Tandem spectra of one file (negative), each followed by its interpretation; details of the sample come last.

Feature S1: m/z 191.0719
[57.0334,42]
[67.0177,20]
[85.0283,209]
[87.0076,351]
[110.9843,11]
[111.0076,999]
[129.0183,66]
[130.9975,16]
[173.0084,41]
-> Ranked ion formulas (unconfirmed): C11H11O3- (score 0.86, explains 66%). The first would be C11H12O3 as [M-H]-. Assuming C11H11O3-: main product ions: 111.0076 C5H3O3-, 87.0076 C3H3O3-, 85.0283 C4H5O2-, 57.0334 C3H5O-. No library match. The spectrum may be mixed. tR 134 s. CE 40.

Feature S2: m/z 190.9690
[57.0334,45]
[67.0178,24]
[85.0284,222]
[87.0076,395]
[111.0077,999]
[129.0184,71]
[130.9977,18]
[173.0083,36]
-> No formula scored well. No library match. The spectrum may be mixed. tR 131 s. CE 40.

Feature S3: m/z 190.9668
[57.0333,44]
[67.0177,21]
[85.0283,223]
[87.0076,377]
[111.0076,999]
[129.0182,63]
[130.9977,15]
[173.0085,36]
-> No formula scored well. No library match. The spectrum may be mixed. tR 133 s. CE 40.

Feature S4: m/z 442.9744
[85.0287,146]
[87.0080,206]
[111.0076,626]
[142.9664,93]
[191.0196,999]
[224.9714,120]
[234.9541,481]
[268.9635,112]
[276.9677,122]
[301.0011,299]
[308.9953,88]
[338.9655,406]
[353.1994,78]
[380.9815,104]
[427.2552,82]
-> No formula scored well. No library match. The spectrum may be mixed. tR 133 s. CE 40.

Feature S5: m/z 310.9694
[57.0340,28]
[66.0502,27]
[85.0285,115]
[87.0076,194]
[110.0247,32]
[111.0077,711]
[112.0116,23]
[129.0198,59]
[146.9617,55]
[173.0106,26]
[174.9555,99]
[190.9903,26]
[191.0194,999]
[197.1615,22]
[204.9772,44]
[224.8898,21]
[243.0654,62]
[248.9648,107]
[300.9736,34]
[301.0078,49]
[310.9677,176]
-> No formula scored well. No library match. tR 131 s. CE 40.

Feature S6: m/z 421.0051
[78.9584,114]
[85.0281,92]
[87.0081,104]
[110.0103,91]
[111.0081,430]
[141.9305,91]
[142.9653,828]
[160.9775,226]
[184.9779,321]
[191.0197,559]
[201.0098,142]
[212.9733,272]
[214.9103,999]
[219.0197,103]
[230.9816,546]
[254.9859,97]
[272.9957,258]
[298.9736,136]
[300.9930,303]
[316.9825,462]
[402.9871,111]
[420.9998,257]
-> No formula scored well. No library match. The spectrum may be mixed. tR 133 s. CE 40.

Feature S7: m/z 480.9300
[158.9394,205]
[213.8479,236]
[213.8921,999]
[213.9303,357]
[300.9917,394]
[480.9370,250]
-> Likely inorganic or metal-containing ion. Estimated probability 0.65. tR 131 s. CE 40.

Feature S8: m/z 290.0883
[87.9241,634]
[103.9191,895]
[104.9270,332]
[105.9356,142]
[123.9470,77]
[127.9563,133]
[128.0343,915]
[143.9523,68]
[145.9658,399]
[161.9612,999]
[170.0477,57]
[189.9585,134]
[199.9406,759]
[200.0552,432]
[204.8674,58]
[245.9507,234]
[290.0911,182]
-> Best ion formula, uncertain: C11H16NO8-. Some main peaks are unassigned, so the spectrum may be mixed. The spectrum may be mixed. tR 131 s. CE 40.

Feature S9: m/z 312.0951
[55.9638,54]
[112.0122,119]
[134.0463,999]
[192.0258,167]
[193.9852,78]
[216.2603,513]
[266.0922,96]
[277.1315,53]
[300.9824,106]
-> The ion is C11H14N5O6-. A better scan would help confirm this. Estimated probability 0.97. tR 131 s. CE 40.
Peak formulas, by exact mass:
- 134.0463 = C5H4N5-

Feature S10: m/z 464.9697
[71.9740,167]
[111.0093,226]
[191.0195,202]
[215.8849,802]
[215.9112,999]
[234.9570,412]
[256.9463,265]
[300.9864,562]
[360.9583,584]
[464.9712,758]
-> Likely inorganic or metal-containing ion. Estimated probability 0.65. tR 132 s. CE 40.

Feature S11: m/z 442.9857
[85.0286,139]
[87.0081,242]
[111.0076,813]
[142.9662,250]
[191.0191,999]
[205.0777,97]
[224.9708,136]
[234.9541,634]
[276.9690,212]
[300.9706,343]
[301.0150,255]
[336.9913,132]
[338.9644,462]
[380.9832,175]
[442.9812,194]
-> No formula scored well. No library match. The spectrum may be mixed. tR 135 s. CE 40.

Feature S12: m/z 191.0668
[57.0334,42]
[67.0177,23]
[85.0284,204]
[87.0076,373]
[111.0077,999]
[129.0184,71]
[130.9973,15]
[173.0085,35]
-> Best ion formula, uncertain: C6H11N2O5-. Estimated probability 0.80. The spectrum may be mixed. tR 133 s. CE 40.
Peak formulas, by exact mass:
- 57.0334 = C3H5O-
- 85.0284 = C4H5O2-
- 87.0076 = C3H3O3-
- 111.0077 = C5H3O3- loss of CH8N2O2
- 129.0184 = C5H5O4- loss of CH6N2O

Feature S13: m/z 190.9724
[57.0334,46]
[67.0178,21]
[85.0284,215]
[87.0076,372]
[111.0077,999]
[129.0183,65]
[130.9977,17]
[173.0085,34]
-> No formula scored well. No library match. The spectrum may be mixed. tR 133 s. CE 40.

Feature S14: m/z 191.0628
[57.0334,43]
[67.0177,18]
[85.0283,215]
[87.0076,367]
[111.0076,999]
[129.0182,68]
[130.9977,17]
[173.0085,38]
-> No formula scored well. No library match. The spectrum may be mixed. tR 133 s. CE 40.

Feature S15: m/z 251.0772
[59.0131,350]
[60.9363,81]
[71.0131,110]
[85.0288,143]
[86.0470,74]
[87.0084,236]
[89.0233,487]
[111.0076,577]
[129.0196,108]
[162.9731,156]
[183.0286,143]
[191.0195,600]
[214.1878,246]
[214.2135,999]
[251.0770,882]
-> Precursor loses C6H10O5 to 89.0233, C6H12O6 to 71.0131. No formula scored well. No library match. tR 135 s. CE 40.

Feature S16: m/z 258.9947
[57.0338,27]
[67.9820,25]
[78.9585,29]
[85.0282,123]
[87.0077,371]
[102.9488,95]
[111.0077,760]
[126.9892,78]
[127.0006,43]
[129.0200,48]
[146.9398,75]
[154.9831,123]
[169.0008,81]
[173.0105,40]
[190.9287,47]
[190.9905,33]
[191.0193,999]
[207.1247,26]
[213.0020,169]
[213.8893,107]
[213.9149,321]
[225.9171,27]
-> No formula scored well. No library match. The spectrum may be mixed. tR 131 s. CE 40.

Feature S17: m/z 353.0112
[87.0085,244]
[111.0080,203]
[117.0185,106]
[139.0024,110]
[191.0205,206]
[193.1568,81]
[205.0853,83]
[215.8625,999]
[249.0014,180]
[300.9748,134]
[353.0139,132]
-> No formula scored well. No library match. tR 131 s. CE 40.

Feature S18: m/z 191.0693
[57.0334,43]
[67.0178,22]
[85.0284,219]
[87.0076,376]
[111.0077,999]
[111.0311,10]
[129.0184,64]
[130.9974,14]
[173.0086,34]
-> No formula scored well. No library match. The spectrum may be mixed. tR 133 s. CE 40.

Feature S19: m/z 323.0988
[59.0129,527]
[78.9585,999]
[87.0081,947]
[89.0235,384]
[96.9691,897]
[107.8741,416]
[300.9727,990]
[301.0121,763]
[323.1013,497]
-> Best ion formula, uncertain: C12H19O10-. A better scan would help confirm this. Some main peaks are unassigned, so the spectrum may be mixed. The spectrum may be mixed. tR 134 s. CE 40.

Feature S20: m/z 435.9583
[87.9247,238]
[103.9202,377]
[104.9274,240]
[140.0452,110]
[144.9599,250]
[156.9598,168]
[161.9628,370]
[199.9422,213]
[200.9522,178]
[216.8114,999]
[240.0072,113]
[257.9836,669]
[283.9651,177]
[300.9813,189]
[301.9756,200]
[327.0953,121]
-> Likely inorganic or metal-containing ion. Estimated probability 0.80. tR 133 s. CE 40.

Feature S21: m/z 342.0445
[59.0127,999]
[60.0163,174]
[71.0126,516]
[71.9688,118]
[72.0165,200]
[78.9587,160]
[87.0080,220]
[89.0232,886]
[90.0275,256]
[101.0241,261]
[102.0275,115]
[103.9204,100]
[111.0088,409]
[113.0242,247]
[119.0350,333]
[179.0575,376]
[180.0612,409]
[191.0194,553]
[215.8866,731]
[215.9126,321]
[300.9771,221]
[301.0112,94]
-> No formula scored well. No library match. The spectrum may be mixed. tR 131 s. CE 40.

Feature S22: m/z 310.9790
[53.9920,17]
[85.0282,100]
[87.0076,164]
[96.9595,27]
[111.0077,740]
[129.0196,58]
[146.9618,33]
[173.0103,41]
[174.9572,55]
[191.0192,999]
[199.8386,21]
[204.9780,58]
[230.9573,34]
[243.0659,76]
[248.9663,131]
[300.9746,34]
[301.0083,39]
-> Ranked ion formulas (unconfirmed): C10H8BrN4O3- (score 0.09, explains 57%). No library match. The spectrum may be mixed. tR 132 s. CE 40.

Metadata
Source: Triticum aestivum
Instrument: Thermo Q Exactive HF-X Orbitrap
Study design: Two high-quality wheat cultivars with different processing quality were compared by untargeted metabolomics of mature grains. The design compares cultivar ZM7698 with ZM22 (the control), with six replicates each, in positive and negative ionisation modes.
Material: grain
Extract: 80% methanol
Method: negative polarity, C18
Strain: Zhengmai 7698
This injection: cultivar: ZM7698
Dataset: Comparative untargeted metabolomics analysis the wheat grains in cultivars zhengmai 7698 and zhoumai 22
